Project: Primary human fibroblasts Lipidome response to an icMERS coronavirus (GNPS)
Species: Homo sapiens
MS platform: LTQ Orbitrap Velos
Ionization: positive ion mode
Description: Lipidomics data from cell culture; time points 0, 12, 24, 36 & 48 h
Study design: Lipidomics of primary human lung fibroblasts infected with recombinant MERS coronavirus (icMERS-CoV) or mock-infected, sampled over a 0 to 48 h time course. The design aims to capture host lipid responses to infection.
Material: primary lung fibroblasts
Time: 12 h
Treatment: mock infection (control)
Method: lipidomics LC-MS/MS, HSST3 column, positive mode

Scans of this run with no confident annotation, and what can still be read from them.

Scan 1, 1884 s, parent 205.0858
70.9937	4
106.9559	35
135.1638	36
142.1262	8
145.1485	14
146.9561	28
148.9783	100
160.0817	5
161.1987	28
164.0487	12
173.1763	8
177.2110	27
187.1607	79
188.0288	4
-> Best ion formula, uncertain: C12H13O3+. A better scan would help confirm this. Much of the strong signal is not assigned to this ion.

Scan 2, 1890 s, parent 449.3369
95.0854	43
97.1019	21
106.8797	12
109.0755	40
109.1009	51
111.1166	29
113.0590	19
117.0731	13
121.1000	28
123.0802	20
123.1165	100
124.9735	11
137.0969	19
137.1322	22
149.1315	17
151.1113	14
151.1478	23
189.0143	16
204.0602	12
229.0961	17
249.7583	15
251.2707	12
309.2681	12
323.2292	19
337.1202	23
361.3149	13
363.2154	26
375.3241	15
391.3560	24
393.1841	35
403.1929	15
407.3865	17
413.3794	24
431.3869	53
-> Fragments with one fitting formula: 151.1478 C11H19+, 149.1315 C11H17+, 137.1322 C10H17+, 137.0969 C9H13O+, 123.1165 C9H15+, 111.1166 C8H15+, 109.1009 C8H13+, 109.0755 C6H9N2+, 97.1019 C7H13+, 95.0854 C7H11+. No formula scored well. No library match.

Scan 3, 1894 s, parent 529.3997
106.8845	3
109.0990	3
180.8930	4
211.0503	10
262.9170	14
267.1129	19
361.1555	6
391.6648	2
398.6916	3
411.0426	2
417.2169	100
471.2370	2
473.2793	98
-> Best ion formula, uncertain: C32H53N2O4+. Another ion of the same compound would help confirm this. Much of the strong signal is not assigned to this ion.

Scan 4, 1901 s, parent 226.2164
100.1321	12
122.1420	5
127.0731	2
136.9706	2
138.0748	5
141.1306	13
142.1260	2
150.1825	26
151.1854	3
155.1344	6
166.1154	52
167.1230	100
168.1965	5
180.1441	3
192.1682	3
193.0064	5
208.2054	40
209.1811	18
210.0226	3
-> Best ion formula, uncertain: C14H28NO+. Much of the strong signal is not assigned to this ion.

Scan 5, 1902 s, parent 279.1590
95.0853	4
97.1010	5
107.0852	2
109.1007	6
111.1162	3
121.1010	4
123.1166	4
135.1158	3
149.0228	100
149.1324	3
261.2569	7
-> Ion C16H23O4+, likely [M+H]+ of C16H22O4; structure open. Class: Benzene and substituted derivatives. Estimated probability 0.95.
Candidates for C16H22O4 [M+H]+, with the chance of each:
- 30% Dibutyl phthalate, CCCCOC(=O)c1ccccc1C(=O)OCCCC
- 7% Diisobutyl phthalate, CC(C)COC(=O)c1ccccc1C(=O)OCC(C)C
- 5% MEHP, CCCCC(CC)COC(=O)c1ccccc1C(=O)O
- 58% something else
Assigned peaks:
- 95.0853 = C7H11+
- 97.1010 = C7H13+
- 109.1007 = C8H13+
- 123.1166 = C9H15+
- 149.0228 = C8H5O3+

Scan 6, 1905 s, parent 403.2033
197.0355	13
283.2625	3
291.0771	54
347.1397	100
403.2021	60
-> Best ion formula, uncertain: C23H32O4P+. Estimated probability 0.60.
Candidates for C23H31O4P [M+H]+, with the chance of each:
- 16% Cc1cc2c(c(C(C)(C)C)c1)OP(=O)(O)Oc1c(cc(C)cc1C(C)(C)C)C2
- 84% something else
Assigned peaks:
- 197.0355 = C9H10O3P+
- 291.0771 = C15H16O4P+
- 347.1397 = C19H24O4P+ loss of C4H8
- 403.2021 = precursor

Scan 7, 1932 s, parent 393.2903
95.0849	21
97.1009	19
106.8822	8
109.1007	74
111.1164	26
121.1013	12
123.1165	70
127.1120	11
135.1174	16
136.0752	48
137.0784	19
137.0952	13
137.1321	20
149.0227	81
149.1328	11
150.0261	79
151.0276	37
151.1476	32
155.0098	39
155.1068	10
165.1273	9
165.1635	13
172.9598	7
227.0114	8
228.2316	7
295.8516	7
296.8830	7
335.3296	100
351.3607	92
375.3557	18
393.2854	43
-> Fragments with one fitting formula: 165.1635 C12H21+, 155.1068 C9H15O2+, 151.1476 C11H19+, 149.1328 C11H17+, 137.1321 C10H17+, 135.1174 C10H15+, 127.1120 C8H15O+, 123.1165 C9H15+, 121.1013 C9H13+, 111.1164 C8H15+, 109.1007 C8H13+, 97.1009 C7H13+, 95.0849 C7H11+. No formula scored well. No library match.

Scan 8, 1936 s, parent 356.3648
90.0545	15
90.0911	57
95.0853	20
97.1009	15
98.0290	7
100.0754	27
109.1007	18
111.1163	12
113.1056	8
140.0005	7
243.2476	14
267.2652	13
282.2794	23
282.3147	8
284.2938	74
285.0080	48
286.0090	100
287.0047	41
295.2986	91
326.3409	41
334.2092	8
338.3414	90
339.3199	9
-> Fragments with one fitting formula: 111.1163 C8H15+, 109.1007 C8H13+, 97.1009 C7H13+, 95.0853 C7H11+, 90.0911 C4H12NO+, 90.0545 C3H8NO2+. No formula scored well. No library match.

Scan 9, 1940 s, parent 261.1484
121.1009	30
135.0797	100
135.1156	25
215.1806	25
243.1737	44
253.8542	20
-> Best ion formula, uncertain: C16H21O3+. Estimated probability 0.63.
Assigned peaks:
- 121.1009 = C9H13+
- 135.0797 = C9H11O+
- 135.1156 = C10H15+

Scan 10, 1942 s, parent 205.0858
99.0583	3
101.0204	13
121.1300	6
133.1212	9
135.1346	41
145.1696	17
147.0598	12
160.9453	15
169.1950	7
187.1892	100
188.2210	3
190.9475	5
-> The ion is C12H13O3+. A better scan would help confirm this. Much of the strong signal is not assigned to this ion.

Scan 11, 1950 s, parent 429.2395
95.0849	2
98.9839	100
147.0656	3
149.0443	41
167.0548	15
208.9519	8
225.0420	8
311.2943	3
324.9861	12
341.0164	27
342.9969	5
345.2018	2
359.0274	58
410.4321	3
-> Reads as siloxane background ion. Estimated probability 0.95.

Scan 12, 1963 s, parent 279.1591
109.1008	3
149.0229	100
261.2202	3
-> [M+H]+ of C16H22O4; a weak lead is Dibutyl phthalate, CCCCOC(=O)c1ccccc1C(=O)OCCCC or something close to it. Estimated probability 0.51.
Candidates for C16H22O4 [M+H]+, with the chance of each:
- 51% Dibutyl phthalate, CCCCOC(=O)c1ccccc1C(=O)OCCCC
- 7% Diisobutyl phthalate, CC(C)COC(=O)c1ccccc1C(=O)OCC(C)C
- 5% MEHP, CCCCC(CC)COC(=O)c1ccccc1C(=O)O
- 37% something else
Assigned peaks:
- 149.0229 = C8H5O3+

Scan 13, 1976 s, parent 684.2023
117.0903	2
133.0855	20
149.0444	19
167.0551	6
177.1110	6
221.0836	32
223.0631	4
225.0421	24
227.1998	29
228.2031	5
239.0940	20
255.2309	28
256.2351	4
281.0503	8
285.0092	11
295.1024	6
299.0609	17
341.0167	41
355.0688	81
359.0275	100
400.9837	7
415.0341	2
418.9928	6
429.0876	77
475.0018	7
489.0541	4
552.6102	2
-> Reads as siloxane background ion. Estimated probability 0.95.

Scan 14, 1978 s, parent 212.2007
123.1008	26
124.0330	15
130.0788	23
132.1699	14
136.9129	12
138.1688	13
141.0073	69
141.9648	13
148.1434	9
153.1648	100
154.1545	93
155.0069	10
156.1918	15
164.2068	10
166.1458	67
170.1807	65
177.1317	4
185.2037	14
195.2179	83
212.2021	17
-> Best ion formula, uncertain: C13H26NO+. Much of the strong signal is not assigned to this ion.

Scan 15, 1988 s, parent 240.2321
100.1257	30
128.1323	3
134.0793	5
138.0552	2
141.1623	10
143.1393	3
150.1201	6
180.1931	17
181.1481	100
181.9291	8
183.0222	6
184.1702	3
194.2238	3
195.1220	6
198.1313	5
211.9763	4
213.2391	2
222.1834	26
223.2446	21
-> Best ion formula, uncertain: C15H30NO+. Much of the strong signal is not assigned to this ion.
